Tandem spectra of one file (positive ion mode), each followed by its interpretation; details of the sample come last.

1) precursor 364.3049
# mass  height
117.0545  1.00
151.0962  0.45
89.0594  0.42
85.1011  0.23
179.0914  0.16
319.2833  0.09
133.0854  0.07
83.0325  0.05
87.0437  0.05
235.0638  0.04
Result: Fragments with one fitting formula: 151.0962 C6H15O4+, 133.0854 C6H13O3+, 117.0545 C5H9O3+, 89.0594 C4H9O2+, 85.1011 C6H13+. Possible markers: 89.0594 (polyethylene glycol unit). No confident formula. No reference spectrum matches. It comes off at 670 s.

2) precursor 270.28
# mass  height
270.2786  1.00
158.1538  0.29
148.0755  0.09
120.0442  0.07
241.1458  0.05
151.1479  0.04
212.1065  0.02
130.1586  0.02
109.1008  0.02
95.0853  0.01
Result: Fragments with one fitting formula: 158.1538 C9H20NO+, 130.1586 C8H20N+. No confident formula. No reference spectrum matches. It comes off at 672 s.

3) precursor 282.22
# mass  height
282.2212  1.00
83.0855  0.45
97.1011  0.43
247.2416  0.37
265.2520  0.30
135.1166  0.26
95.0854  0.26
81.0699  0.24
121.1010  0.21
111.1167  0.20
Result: Fragments with one fitting formula: 135.1166 C10H15+, 121.1010 C9H13+, 111.1167 C8H15+, 97.1011 C7H13+, 95.0854 C7H11+, 83.0855 C6H11+, 81.0699 C6H9+. No confident formula. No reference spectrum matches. It comes off at 672 s.

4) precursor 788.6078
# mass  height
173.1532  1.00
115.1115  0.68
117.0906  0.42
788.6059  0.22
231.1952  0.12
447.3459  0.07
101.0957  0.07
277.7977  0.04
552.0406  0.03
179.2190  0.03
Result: Fragments with one fitting formula: 173.1532 C10H21O2+, 117.0906 C6H13O2+, 115.1115 C7H15O+, 101.0957 C6H13O+. No confident formula. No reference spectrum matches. It comes off at 674 s.

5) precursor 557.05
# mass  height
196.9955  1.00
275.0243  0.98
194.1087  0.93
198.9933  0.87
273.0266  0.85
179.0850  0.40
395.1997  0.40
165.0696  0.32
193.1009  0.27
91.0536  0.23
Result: Fragments with one fitting formula: 91.0536 C7H7+. Possible markers: 91.0536 (benzyl or tropylium). No confident formula. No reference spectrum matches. It comes off at 675 s.

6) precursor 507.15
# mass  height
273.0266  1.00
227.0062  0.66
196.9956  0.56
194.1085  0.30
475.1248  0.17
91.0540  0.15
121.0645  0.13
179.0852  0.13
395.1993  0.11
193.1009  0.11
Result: Fragments with one fitting formula: 121.0645 C8H9O+, 91.0540 C7H7+. Possible markers: 91.0540 (benzyl or tropylium). No confident formula. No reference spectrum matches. It comes off at 676 s.

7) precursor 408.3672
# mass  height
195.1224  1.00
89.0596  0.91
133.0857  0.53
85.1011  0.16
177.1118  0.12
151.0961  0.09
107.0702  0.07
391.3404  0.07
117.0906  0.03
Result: Fragments with one fitting formula: 133.0857 C6H13O3+, 107.0702 C4H11O3+, 89.0596 C4H9O2+, 85.1011 C6H13+. Possible markers: 133.0857 (polyethylene glycol unit), 89.0596 (polyethylene glycol unit). No confident formula. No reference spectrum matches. It comes off at 677 s.

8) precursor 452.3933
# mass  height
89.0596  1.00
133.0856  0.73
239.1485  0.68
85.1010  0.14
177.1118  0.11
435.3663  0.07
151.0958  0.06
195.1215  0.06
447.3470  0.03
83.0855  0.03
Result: Fragments with one fitting formula: 133.0856 C6H13O3+, 89.0596 C4H9O2+, 85.1010 C6H13+. Possible markers: 133.0856 (polyethylene glycol unit), 89.0596 (polyethylene glycol unit). No confident formula. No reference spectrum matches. It comes off at 677 s.

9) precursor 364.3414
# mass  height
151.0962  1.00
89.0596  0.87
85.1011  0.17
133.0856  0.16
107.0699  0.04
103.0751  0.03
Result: Fragments with one fitting formula: 151.0962 C6H15O4+, 133.0856 C6H13O3+, 89.0596 C4H9O2+, 85.1011 C6H13+. Possible markers: 133.0856 (polyethylene glycol unit), 89.0596 (polyethylene glycol unit). No confident formula. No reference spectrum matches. It comes off at 678 s.

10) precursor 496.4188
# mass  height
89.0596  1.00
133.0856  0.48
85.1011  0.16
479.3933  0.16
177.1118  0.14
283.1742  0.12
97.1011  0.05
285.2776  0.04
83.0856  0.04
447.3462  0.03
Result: Fragments with one fitting formula: 133.0856 C6H13O3+, 89.0596 C4H9O2+, 85.1011 C6H13+. Possible markers: 133.0856 (polyethylene glycol unit), 89.0596 (polyethylene glycol unit). No confident formula. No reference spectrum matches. It comes off at 678 s.

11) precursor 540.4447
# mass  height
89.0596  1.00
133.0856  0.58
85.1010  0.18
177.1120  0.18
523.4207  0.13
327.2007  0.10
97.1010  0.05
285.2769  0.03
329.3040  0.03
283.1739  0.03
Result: Fragments with one fitting formula: 133.0856 C6H13O3+, 97.1010 C7H13+, 89.0596 C4H9O2+, 85.1010 C6H13+. Possible markers: 133.0856 (polyethylene glycol unit), 89.0596 (polyethylene glycol unit). No confident formula. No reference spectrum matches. It comes off at 679 s.

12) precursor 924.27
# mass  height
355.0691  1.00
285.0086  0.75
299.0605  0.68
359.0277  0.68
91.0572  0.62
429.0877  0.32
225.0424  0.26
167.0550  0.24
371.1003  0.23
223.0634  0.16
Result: Likely siloxane background ion. It comes off at 682 s.

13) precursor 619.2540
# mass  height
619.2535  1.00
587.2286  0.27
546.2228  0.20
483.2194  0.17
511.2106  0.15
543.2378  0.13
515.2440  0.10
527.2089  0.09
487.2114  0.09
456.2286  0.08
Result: No confident formula. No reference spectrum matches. It comes off at 685 s.

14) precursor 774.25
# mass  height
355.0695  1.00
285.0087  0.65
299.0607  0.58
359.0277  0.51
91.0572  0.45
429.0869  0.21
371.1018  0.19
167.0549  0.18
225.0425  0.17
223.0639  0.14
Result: Likely siloxane background ion. It comes off at 686 s.

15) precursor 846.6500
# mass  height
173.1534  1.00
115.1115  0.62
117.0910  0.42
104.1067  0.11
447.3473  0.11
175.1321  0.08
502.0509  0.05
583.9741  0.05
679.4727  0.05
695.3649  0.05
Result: Fragments with one fitting formula: 173.1534 C10H21O2+, 117.0910 C6H13O2+, 115.1115 C7H15O+, 104.1067 C5H14NO+. No confident formula. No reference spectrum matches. It comes off at 687 s.

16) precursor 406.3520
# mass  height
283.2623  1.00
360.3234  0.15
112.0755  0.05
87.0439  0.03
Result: No confident formula. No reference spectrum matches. It comes off at 687 s.

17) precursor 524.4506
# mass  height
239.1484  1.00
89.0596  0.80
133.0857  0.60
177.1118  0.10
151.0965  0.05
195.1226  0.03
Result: Fragments with one fitting formula: 151.0965 C6H15O4+, 133.0857 C6H13O3+, 89.0596 C4H9O2+. Possible markers: 133.0857 (polyethylene glycol unit), 89.0596 (polyethylene glycol unit). No confident formula. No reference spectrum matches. It comes off at 689 s.

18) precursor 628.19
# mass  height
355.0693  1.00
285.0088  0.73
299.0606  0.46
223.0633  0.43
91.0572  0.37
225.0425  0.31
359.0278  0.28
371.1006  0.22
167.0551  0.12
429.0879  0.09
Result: Likely siloxane background ion. It comes off at 691 s.

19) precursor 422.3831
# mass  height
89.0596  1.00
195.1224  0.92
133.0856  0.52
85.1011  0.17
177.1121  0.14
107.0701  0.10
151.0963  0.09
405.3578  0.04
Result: Fragments with one fitting formula: 151.0963 C6H15O4+, 133.0856 C6H13O3+, 107.0701 C4H11O3+, 89.0596 C4H9O2+, 85.1011 C6H13+. Possible markers: 133.0856 (polyethylene glycol unit), 89.0596 (polyethylene glycol unit). No confident formula. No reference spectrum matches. It comes off at 691 s.

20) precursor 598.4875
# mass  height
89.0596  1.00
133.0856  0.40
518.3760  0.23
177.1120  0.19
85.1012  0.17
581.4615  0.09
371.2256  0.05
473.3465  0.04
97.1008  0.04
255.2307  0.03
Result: Fragments with one fitting formula: 133.0856 C6H13O3+, 89.0596 C4H9O2+, 85.1012 C6H13+. Possible markers: 133.0856 (polyethylene glycol unit), 89.0596 (polyethylene glycol unit). No confident formula. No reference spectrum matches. It comes off at 692 s.

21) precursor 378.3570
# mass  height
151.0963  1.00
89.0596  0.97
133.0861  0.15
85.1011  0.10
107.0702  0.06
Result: Fragments with one fitting formula: 151.0963 C6H15O4+, 133.0861 C6H13O3+, 107.0702 C4H11O3+, 89.0596 C4H9O2+, 85.1011 C6H13+. Possible markers: 133.0861 (polyethylene glycol unit), 89.0596 (polyethylene glycol unit). No confident formula. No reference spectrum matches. It comes off at 693 s.

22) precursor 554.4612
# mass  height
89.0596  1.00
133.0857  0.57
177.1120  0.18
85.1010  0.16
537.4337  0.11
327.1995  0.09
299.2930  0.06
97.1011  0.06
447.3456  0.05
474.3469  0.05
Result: Fragments with one fitting formula: 133.0857 C6H13O3+, 97.1011 C7H13+, 89.0596 C4H9O2+, 85.1010 C6H13+. Possible markers: 133.0857 (polyethylene glycol unit), 89.0596 (polyethylene glycol unit). No confident formula. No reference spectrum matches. It comes off at 693 s.

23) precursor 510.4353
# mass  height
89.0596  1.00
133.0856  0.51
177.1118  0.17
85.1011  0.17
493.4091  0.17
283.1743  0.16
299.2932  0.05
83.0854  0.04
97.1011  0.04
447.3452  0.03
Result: Fragments with one fitting formula: 133.0856 C6H13O3+, 89.0596 C4H9O2+, 85.1011 C6H13+. Possible markers: 133.0856 (polyethylene glycol unit), 89.0596 (polyethylene glycol unit). No confident formula. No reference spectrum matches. It comes off at 693 s.

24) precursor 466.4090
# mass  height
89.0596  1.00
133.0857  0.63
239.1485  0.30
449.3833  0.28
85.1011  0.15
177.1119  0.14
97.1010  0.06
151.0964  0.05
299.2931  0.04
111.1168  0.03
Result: Fragments with one fitting formula: 151.0964 C6H15O4+, 133.0857 C6H13O3+, 97.1010 C7H13+, 89.0596 C4H9O2+, 85.1011 C6H13+. Possible markers: 133.0857 (polyethylene glycol unit), 89.0596 (polyethylene glycol unit). No confident formula. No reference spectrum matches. It comes off at 694 s.

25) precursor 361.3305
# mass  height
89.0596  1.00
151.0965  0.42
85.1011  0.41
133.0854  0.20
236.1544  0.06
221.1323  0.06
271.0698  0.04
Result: Fragments with one fitting formula: 151.0965 C6H15O4+, 133.0854 C6H13O3+, 89.0596 C4H9O2+, 85.1011 C6H13+. Possible markers: 133.0854 (polyethylene glycol unit), 89.0596 (polyethylene glycol unit). No confident formula. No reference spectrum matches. It comes off at 697 s.

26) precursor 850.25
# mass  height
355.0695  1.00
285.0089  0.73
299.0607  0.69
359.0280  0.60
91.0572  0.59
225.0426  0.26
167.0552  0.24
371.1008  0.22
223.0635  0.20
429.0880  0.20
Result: Likely siloxane background ion. It comes off at 698 s.

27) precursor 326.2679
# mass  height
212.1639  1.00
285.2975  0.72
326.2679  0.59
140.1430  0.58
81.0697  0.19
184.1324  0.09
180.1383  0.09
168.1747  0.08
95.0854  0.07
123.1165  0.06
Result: Fragments with one fitting formula: 168.1747 C11H22N+, 140.1430 C9H18N+, 123.1165 C9H15+, 95.0854 C7H11+, 81.0697 C6H9+. No confident formula. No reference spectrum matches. It comes off at 699 s.

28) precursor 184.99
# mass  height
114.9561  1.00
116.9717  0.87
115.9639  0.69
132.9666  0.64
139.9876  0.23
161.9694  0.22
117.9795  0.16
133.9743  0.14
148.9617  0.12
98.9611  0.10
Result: Likely inorganic or metal-containing ion. It comes off at 707 s.

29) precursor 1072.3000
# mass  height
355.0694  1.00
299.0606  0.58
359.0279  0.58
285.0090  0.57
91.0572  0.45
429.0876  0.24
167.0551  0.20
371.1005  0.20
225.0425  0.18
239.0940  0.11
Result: Likely siloxane background ion. It comes off at 707 s.

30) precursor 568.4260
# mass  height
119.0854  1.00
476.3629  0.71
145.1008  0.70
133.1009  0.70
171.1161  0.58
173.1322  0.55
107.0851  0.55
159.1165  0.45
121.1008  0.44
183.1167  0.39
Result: Fragments with one fitting formula: 173.1322 C13H17+, 171.1161 C13H15+, 159.1165 C12H15+, 133.1009 C10H13+, 121.1008 C9H13+, 119.0854 C9H11+, 107.0851 C8H11+. No confident formula. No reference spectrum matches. It comes off at 713 s.

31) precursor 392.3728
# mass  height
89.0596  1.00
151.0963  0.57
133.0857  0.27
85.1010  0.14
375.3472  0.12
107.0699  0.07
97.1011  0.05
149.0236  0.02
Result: Fragments with one fitting formula: 151.0963 C6H15O4+, 133.0857 C6H13O3+, 107.0699 C4H11O3+, 89.0596 C4H9O2+, 85.1010 C6H13+. Possible markers: 133.0857 (polyethylene glycol unit), 89.0596 (polyethylene glycol unit). No confident formula. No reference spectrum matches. It comes off at 713 s.

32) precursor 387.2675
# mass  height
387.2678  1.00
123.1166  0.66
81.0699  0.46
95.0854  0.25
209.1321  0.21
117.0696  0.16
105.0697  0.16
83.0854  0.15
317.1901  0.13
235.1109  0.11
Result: Fragments with one fitting formula: 123.1166 C9H15+, 117.0696 C9H9+, 105.0697 C8H9+, 95.0854 C7H11+, 83.0854 C6H11+, 81.0699 C6H9+. No confident formula. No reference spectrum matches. It comes off at 714 s.

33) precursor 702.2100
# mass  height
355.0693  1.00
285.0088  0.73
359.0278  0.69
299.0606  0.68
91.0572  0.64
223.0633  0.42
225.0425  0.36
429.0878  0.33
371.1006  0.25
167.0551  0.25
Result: Likely siloxane background ion. It comes off at 717 s.

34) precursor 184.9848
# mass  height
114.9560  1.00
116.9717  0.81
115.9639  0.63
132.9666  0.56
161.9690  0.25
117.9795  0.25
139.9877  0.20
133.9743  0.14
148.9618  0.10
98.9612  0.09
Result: Likely inorganic or metal-containing ion. It comes off at 719 s.
